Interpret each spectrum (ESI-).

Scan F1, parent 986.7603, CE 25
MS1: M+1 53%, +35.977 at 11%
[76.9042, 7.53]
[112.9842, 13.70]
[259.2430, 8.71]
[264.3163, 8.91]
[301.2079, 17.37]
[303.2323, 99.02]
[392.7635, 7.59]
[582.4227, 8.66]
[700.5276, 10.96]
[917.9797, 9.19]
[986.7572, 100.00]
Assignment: Ion C59H105NO8P-, likely [M-H]- of C59H106NO8P; structure open. This scan alone may not settle the call. Retention 821 s.
Chance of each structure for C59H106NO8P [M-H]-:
CCC=CCC=CCC=CCC=CCCCCCCC(=O)OC(COC=CCCCCCCCCC=CCCCCCC)COP(=O)(O)OCCNC(=O)CCCCCCCCCCCCCCC, p=0.15
CCC=CCC=CCC=CCC=CCCCCCCC(=O)OC(COC=CCCCCCCCCCCCCCC)COP(=O)(O)OCCNC(=O)CCCCCCCC=CCCCCCCCC, p=0.08
other, p=0.77
Fragment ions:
259.2430 C19H31-
303.2323 C20H31O2-
700.5276 C39H75NO7P-
986.7572 C59H105NO8P- precursor

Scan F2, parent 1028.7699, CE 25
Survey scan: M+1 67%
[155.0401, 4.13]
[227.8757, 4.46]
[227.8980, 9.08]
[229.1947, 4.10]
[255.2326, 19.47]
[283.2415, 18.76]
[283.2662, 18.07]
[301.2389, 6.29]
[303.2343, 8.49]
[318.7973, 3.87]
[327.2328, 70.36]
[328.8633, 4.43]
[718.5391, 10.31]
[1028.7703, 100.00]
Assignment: Ion C61H107NO9P-, likely [M-H]- of C61H108NO9P; structure open. Retention 822 s.
Chance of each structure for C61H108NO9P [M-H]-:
CCC=CCC=CCC=CCC=CCC=CCC=CCCC(=O)OC(COC(=O)CCCCCCCCCCCCCCCCC)COP(=O)(O)OCCNC(=O)CCCCCCCCCCCCCCC, p=0.17
CCC=CCC=CCC=CCC=CCC=CCC=CCCC(=O)OCC(COP(=O)(O)OCCNC(=O)CCCCCCCCCCCCCCC)OC(=O)CCCCCCCCCCCCCCCCC, p=0.14
CCC=CCC=CCC=CCC=CCC=CCC=CCCC(=O)OC(COC(=O)CCCCCCCCCCCCCCC)COP(=O)(O)OCCNC(=O)CCCCCCCCCCCCCCCCC, p=0.05
CCC=CCC=CCC=CCC=CCC=CCC=CCCC(=O)OCC(COP(=O)(O)OCCNC(=O)CCCCCCC)OC(=O)CCCCCCCCCCCCCCCCCCCCCCCCC, p=0.04
other, p=0.60
Fragment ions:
255.2326 C16H31O2-
301.2389 C17H33O4-
327.2328 C22H31O2-
1028.7703 C61H107NO9P- precursor

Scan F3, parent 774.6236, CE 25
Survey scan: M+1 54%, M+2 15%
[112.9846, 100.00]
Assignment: Tentative composition C45H85NNaO7-. Another ion of the same compound would help confirm this. Retention 827 s.
Fragment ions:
112.9846 C2H2NaO4-

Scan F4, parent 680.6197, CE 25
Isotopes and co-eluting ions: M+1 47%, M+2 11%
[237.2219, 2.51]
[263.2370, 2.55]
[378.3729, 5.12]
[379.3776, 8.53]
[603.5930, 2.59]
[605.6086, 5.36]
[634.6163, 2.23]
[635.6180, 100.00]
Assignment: Ion formula C42H82NO5-; adduct and structure open. Another ion of the same compound would help confirm this. Retention 833 s.

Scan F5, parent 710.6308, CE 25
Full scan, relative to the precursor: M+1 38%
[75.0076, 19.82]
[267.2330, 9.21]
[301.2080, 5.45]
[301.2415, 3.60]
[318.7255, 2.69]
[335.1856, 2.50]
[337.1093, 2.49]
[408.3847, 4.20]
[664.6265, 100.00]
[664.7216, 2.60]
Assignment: Ion formula C43H84NO6-; adduct and structure open. Retention 835 s.

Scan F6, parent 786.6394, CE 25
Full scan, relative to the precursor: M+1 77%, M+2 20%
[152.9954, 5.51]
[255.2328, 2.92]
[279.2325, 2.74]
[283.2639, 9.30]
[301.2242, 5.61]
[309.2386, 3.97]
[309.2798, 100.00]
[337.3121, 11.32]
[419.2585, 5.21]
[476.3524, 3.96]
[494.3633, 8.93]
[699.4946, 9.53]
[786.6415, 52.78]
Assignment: Tentatively the lipid PE O-40:1 (C45H90NO7P, [M-H]-). Retention 836 s.
Fragment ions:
152.9954 C3H6O5P-
283.2639 C18H35O2-
309.2798 C20H37O2-
786.6415 C45H89NO7P- precursor

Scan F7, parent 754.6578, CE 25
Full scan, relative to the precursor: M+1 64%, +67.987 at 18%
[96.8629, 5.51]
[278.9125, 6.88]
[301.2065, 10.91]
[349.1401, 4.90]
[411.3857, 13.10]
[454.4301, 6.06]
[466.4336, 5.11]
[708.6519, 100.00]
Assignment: Ion formula C45H88NO7-; adduct and structure open. Likely class: Sphingolipids. This scan alone may not settle the call. Retention 839 s.
Fragment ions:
411.3857 C29H49N-•
708.6519 C44H86NO5- (loss of CH2O2)

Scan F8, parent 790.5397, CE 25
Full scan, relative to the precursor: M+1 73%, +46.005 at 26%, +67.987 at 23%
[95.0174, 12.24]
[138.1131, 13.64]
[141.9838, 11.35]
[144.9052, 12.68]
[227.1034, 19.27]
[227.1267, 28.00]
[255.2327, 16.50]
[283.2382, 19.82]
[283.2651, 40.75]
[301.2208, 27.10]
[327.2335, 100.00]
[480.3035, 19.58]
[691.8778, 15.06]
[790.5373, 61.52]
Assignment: Ion C45H77NO8P-, likely [M-H]- of C45H78NO8P; structure open. Retention 840 s.

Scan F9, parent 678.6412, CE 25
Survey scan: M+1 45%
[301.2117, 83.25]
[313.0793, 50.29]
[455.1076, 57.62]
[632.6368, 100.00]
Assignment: Ion formula C43H84NO4-; adduct and structure open. Some main peaks are unassigned, so the spectrum may be mixed. Retention 850 s.

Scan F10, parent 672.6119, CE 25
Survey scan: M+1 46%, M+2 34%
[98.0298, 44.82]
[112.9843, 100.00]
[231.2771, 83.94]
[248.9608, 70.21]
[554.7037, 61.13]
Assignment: Reads as inorganic or metal-containing ion. Retention 859 s.

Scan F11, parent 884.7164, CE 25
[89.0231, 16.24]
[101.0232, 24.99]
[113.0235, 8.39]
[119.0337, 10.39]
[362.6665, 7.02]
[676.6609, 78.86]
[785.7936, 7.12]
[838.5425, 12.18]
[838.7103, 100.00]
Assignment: Ion formula C51H98NO10-; adduct and structure open. Retention 863 s.

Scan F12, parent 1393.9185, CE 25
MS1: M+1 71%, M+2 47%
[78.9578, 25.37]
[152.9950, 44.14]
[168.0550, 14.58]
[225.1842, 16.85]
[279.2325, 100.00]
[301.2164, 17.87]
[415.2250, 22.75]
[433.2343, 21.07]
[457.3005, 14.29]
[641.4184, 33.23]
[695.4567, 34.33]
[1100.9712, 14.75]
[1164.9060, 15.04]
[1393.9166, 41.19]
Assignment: Tentative composition C77H135O17P2-. Retention 870 s.
Fragment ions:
152.9950 C3H6O5P-
279.2325 C18H31O2-
301.2164 C20H29O2-
415.2250 C21H36O6P-
1393.9166 C77H135O17P2- precursor

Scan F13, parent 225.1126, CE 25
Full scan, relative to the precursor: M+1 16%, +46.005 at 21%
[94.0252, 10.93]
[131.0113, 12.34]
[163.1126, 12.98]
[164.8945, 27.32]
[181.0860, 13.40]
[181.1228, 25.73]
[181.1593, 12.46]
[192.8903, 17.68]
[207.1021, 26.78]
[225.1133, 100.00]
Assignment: Tentative composition C12H17O4-. Retention 872 s.

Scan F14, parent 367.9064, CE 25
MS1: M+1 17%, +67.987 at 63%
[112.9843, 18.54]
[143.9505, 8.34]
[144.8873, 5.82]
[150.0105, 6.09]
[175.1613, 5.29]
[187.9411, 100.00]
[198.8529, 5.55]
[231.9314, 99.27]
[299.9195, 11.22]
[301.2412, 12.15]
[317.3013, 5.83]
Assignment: Reads as inorganic or metal-containing ion. Retention 872 s.

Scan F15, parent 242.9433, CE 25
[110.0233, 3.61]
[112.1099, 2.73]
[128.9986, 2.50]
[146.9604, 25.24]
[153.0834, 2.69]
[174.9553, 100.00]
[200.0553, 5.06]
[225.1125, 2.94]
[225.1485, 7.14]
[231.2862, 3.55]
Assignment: Reads as inorganic or metal-containing ion. The spectrum may be mixed. Retention 873 s.

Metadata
Sample origin: Mus musculus
MS platform: Thermo Q Exactive Plus Orbitrap
Study design: Hepatic lipidomics in mice tests how overexpressed LBP (LBP knock-in) changes liver lipid composition on normal or 16-week high-fat diet. A second set compares wild-type mice after 24 h fasting with and without 3 h N-acetylcysteine treatment.
Treatment: 24 h fasting then N-acetylcysteine
Time: 3 h NAC
Material: liver
Method: negative mode, reversed phase C18
Genotype: wild type
Data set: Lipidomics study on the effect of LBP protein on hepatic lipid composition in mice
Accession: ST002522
